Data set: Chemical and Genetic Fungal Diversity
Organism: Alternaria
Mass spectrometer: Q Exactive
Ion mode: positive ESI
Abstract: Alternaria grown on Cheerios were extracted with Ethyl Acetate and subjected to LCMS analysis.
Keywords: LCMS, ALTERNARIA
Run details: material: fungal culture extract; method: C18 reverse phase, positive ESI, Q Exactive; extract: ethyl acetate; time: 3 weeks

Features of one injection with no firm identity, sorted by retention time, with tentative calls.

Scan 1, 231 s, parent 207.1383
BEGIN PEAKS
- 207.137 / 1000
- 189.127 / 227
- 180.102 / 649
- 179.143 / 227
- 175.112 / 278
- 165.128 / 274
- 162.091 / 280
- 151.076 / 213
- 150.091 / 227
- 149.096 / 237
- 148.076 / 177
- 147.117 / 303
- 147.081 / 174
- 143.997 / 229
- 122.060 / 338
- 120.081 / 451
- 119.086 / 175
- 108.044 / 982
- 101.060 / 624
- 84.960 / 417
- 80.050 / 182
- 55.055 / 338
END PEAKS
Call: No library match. Formula: undetermined. Precursor loses H2O to 189.127, CH4O to 175.112, C2H2O to 165.128, C2H4O2 to 147.117. Fragments with one fitting formula: 165.128 C11H17O+, 151.076 C9H11O2+, 150.091 C9H12NO+, 149.096 C10H13O+, 147.117 C11H15+, 119.086 C9H11+, 101.060 C5H9O2+, 55.055 C4H7+.

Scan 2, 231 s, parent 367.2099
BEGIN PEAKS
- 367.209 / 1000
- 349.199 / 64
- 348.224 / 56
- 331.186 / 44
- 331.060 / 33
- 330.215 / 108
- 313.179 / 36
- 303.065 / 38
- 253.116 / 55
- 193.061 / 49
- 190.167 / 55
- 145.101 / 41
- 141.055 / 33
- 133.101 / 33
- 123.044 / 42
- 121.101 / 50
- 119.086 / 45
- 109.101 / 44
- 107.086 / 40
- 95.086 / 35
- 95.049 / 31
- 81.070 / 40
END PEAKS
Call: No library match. Formula: undetermined. Precursor loses H2O to 349.199, 3 H2O to 313.179. Fragments with one fitting formula: 145.101 C11H13+, 141.055 C7H9O3+, 133.101 C10H13+, 123.044 C7H7O2+, 119.086 C9H11+, 109.101 C8H13+, 107.086 C8H11+, 95.086 C7H11+, 95.049 C6H7O+, 81.070 C6H9+.

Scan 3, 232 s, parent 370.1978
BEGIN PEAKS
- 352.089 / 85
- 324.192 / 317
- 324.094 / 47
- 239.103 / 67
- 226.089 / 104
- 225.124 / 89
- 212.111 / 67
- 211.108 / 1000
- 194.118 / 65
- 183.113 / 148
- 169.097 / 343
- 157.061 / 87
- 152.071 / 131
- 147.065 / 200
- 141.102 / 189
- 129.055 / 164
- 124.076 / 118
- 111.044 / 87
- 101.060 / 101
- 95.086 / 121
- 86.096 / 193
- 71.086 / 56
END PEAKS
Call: C17H28N3O6+; most likely C17H27N3O6 as [M+H]+. No structure assigned. Estimated probability 0.79.
Peak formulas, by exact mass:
71.086: C5H11+
86.096: C5H12N+
95.086: C7H11+
101.060: C5H9O2+
111.044: C6H7O2+
124.076: C7H10NO+
129.055: C6H9O3+
141.102: C7H13N2O+
147.065: C6H11O4+
152.071: C8H10NO2+
157.061: C6H9N2O3+
169.097: C8H13N2O2+
183.113: C9H15N2O2+
194.118: C11H16NO2+
211.108: C10H15N2O3+
225.124: C11H17N2O3+
239.103: C11H15N2O4+
324.192: C16H26N3O4+ loss of CH2O2

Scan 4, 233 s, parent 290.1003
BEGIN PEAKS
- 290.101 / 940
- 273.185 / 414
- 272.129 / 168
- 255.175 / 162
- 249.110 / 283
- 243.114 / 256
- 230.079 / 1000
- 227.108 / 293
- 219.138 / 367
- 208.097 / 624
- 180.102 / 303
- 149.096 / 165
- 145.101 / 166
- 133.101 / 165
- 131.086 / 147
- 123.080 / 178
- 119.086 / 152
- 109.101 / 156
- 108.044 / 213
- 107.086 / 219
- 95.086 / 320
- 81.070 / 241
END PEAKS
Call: Ion formula probably C13H17NNaO5+. Estimated probability 0.58.
Peak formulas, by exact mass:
81.070: C6H9+
95.086: C7H11+
107.086: C8H11+
108.044: C6H6NO+
109.101: C8H13+
119.086: C9H11+
123.080: C8H11O+
131.086: C10H11+
133.101: C10H13+
145.101: C11H13+
149.096: C10H13O+
180.102: C10H14NO2+
208.097: C11H14NO3+ loss of C2H3NaO2
230.079: C11H13NNaO3+ loss of C2H4O2
290.101: C13H17NNaO5+ precursor

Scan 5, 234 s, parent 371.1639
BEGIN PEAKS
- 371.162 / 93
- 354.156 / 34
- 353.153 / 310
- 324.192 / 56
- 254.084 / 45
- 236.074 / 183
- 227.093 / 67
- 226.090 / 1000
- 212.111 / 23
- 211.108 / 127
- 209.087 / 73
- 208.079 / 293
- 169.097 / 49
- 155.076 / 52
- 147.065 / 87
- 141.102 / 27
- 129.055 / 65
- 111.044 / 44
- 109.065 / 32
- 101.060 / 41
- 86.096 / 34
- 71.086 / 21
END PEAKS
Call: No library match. Tentative formulas, best first: C17H27N2O5S+ (86% of fragment height). If right, neutral C17H26N2O5S, [M+H]+. Assuming C17H27N2O5S+: assigned ions: 353.153 C17H25N2O4S+, 254.084 C12H16NO3S+, 236.074 C12H14NO2S+, 226.090 C11H16NO2S+, 211.108 C10H15N2O3+, 208.079 C11H14NOS+, 169.097 C8H13N2O2+, 147.065 C6H11O4+, 129.055 C6H9O3+, 111.044 C6H7O2+, 101.060 C5H9O2+. Precursor loses H2O to 353.153.

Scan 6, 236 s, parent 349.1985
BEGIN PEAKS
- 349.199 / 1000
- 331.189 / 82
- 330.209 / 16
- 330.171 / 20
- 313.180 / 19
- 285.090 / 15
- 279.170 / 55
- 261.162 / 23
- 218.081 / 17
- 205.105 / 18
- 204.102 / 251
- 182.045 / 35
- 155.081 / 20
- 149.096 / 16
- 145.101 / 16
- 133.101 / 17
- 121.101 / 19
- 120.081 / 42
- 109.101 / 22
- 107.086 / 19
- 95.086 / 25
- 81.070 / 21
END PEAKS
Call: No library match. Tentative formulas, best first: C16H25N6O3+ (75% of fragment height). Precursor loses H2O to 331.189. Fragments with one fitting formula: 155.081 C7H11N2O2+, 149.096 C10H13O+, 145.101 C11H13+, 133.101 C10H13+, 120.081 C8H10N+, 109.101 C8H13+, 107.086 C8H11+, 95.086 C7H11+, 81.070 C6H9+.

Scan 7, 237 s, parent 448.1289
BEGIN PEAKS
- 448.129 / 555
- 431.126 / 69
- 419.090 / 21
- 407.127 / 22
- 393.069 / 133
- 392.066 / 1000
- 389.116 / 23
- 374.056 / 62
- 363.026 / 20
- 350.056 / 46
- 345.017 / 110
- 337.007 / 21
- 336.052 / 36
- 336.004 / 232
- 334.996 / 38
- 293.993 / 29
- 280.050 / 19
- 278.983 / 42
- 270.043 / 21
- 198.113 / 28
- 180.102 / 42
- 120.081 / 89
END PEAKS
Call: Likely metal adduct ion. Estimated probability 0.50.

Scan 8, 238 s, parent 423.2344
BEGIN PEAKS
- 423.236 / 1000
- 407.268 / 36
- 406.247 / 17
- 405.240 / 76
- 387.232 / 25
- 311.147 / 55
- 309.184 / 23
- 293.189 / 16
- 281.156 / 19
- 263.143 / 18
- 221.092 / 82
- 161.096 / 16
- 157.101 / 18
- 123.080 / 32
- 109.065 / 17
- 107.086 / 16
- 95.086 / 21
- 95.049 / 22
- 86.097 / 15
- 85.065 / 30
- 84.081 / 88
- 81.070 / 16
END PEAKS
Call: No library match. Formula: undetermined. Fragments with one fitting formula: 157.101 C12H13+, 123.080 C8H11O+, 109.065 C7H9O+, 107.086 C8H11+, 95.086 C7H11+, 95.049 C6H7O+, 86.097 C5H12N+, 85.065 C5H9O+, 84.081 C5H10N+, 81.070 C6H9+.

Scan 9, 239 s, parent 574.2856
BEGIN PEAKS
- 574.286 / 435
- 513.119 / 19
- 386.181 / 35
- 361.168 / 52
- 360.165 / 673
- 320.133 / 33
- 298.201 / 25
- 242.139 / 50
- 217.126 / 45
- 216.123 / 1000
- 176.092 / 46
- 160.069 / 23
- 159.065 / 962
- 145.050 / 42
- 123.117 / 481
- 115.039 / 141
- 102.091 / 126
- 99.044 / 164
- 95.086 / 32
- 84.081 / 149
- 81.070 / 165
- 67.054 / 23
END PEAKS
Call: Ion formula probably C27H44NO12+. Estimated probability 0.78.
Peak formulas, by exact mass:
81.070: C6H9+
84.081: C5H10N+
99.044: C5H7O2+
102.091: C5H12NO+
115.039: C5H7O3+
123.117: C9H15+
145.050: C6H9O4+
159.065: C7H11O4+
176.092: C7H14NO4+
216.123: C10H18NO4+
242.139: C12H20NO4+
360.165: C16H26NO8+
574.286: C27H44NO12+ precursor

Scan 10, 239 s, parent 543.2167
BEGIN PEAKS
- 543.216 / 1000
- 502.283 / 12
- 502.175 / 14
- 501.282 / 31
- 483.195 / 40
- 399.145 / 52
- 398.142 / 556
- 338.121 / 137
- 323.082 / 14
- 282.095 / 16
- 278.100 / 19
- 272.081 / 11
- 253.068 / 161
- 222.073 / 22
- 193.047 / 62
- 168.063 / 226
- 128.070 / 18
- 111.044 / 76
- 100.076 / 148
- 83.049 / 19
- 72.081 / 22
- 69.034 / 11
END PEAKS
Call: C22H36N2NaO12+; most likely C22H36N2O12 as [M+Na]+. No structure assigned. This ion alone may not settle the call. Estimated probability 0.71.
Peak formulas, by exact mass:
100.076: C5H10NO+
111.044: C6H7O2+
168.063: C6H11NNaO3+
193.047: C8H10NaO4+
222.073: C9H13NNaO4+
253.068: C10H14NaO6+
338.121: C14H21NNaO7+
398.142: C16H25NNaO9+
483.195: C20H32N2NaO10+ loss of C2H4O2
543.216: C22H36N2NaO12+ precursor

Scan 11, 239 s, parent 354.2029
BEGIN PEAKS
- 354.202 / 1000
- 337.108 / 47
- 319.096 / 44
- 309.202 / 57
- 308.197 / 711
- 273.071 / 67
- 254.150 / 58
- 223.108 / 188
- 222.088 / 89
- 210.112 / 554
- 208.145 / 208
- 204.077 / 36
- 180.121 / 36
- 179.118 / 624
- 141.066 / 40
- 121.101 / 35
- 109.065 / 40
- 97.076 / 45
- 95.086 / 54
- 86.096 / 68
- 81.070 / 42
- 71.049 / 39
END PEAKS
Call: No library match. Tentative formulas, best first: C17H28N3O5+ (80% of fragment height). If right, neutral C17H27N3O5, [M+H]+. Assuming C17H28N3O5+: fragment formulas: 308.197 C16H26N3O3+, 254.150 C12H20N3O3+, 223.108 C11H15N2O3+, 210.112 C11H16NO3+, 208.145 C11H18N3O+, 179.118 C10H15N2O+, 141.066 C6H9N2O2+, 109.065 C7H9O+, 97.076 C5H9N2+, 95.086 C7H11+, 86.096 C5H12N+, 81.070 C6H9+, 71.049 C4H7O+. Precursor loses CH2O2 to 308.197, C6H10O4 to 208.145.

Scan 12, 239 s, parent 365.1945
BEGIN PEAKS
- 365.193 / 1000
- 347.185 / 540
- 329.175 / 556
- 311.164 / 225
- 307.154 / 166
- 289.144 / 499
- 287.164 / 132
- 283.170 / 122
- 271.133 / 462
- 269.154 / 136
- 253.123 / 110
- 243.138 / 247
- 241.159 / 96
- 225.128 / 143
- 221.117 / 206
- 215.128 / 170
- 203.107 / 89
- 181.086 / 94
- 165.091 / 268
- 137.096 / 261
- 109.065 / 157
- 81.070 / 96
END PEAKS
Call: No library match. Formula: undetermined. Precursor loses H2O to 347.185. Fragments with one fitting formula: 165.091 C10H13O2+, 137.096 C9H13O+, 109.065 C7H9O+, 81.070 C6H9+.

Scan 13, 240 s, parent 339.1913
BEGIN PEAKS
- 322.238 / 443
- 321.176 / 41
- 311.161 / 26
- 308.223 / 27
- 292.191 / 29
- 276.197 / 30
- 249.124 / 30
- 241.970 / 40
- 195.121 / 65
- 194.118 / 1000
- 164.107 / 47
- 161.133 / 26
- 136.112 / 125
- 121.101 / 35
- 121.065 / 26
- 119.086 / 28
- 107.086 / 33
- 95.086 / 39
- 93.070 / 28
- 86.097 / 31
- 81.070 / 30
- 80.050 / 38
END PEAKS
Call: Ion formula probably C17H27N2O5+. This ion alone may not settle the call. Estimated probability 0.71.
Peak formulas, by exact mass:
136.112: C9H14N+
164.107: C10H14NO+
194.118: C11H16NO2+

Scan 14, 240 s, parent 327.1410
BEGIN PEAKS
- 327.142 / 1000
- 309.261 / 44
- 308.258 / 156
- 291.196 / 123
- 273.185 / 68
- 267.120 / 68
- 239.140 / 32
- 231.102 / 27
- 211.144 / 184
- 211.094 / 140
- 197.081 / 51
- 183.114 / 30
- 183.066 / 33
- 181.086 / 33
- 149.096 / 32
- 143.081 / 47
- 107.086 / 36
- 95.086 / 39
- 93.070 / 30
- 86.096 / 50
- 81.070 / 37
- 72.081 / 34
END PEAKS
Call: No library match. Formula: undetermined. Precursor loses C2H4O2 to 267.120. Fragments with one fitting formula: 149.096 C10H13O+, 143.081 C6H11N2O2+, 107.086 C8H11+, 95.086 C7H11+, 93.070 C7H9+, 86.096 C5H12N+, 81.070 C6H9+, 72.081 C4H10N+.

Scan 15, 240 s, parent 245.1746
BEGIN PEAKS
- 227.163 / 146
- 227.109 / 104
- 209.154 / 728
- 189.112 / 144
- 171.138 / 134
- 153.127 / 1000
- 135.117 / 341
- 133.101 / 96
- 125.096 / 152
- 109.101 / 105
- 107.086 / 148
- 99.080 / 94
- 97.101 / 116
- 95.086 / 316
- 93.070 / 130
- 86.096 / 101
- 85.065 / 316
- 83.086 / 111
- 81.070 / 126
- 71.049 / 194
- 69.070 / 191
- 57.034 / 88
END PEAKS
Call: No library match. Formula: undetermined. Precursor loses H2O to 227.163, 2 H2O to 209.154, C4H8 to 189.112. Fragments with one fitting formula: 171.138 C10H19O2+, 153.127 C10H17O+, 125.096 C8H13O+, 109.101 C8H13+, 99.080 C6H11O+, 97.101 C7H13+, 95.086 C7H11+, 86.096 C5H12N+, 85.065 C5H9O+, 83.086 C6H11+, 81.070 C6H9+, 71.049 C4H7O+, 69.070 C5H9+, 57.034 C3H5O+.

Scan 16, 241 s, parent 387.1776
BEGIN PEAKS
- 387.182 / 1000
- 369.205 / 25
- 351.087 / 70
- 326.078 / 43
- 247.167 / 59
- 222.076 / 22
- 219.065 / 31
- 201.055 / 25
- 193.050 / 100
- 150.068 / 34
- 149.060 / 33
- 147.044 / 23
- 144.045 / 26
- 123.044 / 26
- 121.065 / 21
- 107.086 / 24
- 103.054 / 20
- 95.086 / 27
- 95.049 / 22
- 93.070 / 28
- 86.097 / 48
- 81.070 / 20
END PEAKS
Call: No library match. Formula: undetermined. Fragments with one fitting formula: 123.044 C7H7O2+, 121.065 C8H9O+, 107.086 C8H11+, 103.054 C8H7+, 95.086 C7H11+, 95.049 C6H7O+, 93.070 C7H9+, 86.097 C5H12N+, 81.070 C6H9+.

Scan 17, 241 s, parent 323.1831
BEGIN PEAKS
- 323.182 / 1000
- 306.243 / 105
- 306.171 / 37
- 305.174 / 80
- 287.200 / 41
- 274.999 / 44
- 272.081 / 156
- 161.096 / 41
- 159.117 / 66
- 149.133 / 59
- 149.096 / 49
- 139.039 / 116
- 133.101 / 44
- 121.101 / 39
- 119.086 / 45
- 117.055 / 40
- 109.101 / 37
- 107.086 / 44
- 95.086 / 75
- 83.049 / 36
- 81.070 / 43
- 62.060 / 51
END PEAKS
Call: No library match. Formula: undetermined. Precursor loses H2O to 305.174. Fragments with one fitting formula: 159.117 C12H15+, 149.133 C11H17+, 133.101 C10H13+, 119.086 C9H11+, 117.055 C5H9O3+, 109.101 C8H13+, 107.086 C8H11+, 95.086 C7H11+, 83.049 C5H7O+, 81.070 C6H9+, 62.060 C2H8NO+.

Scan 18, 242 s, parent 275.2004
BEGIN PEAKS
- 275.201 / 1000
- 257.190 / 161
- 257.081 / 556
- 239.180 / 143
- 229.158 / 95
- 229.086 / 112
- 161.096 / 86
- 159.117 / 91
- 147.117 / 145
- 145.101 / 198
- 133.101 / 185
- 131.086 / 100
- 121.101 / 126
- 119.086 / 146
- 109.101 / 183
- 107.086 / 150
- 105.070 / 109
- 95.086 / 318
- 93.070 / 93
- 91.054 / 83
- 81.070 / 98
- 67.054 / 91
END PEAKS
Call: The ion is C18H27O2+. Likely class: Fatty Acyls. Estimated probability 1.00.
Peak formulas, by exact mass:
67.054: C5H7+
81.070: C6H9+
91.054: C7H7+
93.070: C7H9+
95.086: C7H11+
105.070: C8H9+
107.086: C8H11+
109.101: C8H13+
119.086: C9H11+
131.086: C10H11+
133.101: C10H13+
145.101: C11H13+
147.117: C11H15+
159.117: C12H15+
161.096: C11H13O+
229.158: C16H21O+ loss of C2H6O
239.180: C18H23+ loss of 2 H2O
257.190: C18H25O+ loss of H2O
275.201: C18H27O2+ precursor

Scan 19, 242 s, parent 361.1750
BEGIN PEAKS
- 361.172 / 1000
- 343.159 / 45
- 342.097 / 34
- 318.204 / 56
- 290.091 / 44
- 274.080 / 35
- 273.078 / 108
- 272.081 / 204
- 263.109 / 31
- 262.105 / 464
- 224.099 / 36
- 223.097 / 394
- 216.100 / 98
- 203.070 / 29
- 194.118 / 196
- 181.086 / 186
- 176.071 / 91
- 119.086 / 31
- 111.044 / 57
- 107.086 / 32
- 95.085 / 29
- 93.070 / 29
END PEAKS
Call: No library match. Formula: undetermined. Fragments with one fitting formula: 119.086 C9H11+, 111.044 C6H7O2+, 107.086 C8H11+, 95.085 C7H11+, 93.070 C7H9+.

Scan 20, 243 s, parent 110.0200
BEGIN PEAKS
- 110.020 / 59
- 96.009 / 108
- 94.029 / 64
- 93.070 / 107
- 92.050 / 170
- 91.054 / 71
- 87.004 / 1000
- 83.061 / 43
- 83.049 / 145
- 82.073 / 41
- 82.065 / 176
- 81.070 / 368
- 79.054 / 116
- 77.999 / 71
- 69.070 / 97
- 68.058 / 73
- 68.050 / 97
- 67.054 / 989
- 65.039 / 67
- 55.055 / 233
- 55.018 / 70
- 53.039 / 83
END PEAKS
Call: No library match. Formula: undetermined. Fragments with one fitting formula: 65.039 C5H5+, 55.018 C3H3O+.

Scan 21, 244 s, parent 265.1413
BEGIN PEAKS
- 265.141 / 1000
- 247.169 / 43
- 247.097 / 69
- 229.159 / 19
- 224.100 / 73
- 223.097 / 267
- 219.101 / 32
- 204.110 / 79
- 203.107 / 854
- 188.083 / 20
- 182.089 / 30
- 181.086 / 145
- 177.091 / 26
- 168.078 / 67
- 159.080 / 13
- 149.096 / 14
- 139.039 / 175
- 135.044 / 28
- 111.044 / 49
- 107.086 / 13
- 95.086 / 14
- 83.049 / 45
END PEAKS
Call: The ion is C13H22NaO4+. This ion alone may not settle the call.

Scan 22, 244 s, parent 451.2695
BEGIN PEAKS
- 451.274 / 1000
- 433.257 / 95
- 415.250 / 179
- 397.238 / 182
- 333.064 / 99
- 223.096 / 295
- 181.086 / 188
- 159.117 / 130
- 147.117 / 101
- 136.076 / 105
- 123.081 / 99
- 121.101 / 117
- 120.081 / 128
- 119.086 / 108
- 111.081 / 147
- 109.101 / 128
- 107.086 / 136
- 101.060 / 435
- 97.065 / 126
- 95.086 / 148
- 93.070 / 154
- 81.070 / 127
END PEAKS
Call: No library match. Formula: undetermined. Precursor loses 3 H2O to 397.238. Fragments with one fitting formula: 159.117 C12H15+, 147.117 C11H15+, 136.076 C8H10NO+, 123.081 C8H11O+, 120.081 C8H10N+, 119.086 C9H11+, 111.081 C7H11O+, 109.101 C8H13+, 107.086 C8H11+, 101.060 C5H9O2+, 97.065 C6H9O+, 95.086 C7H11+, 93.070 C7H9+, 81.070 C6H9+.
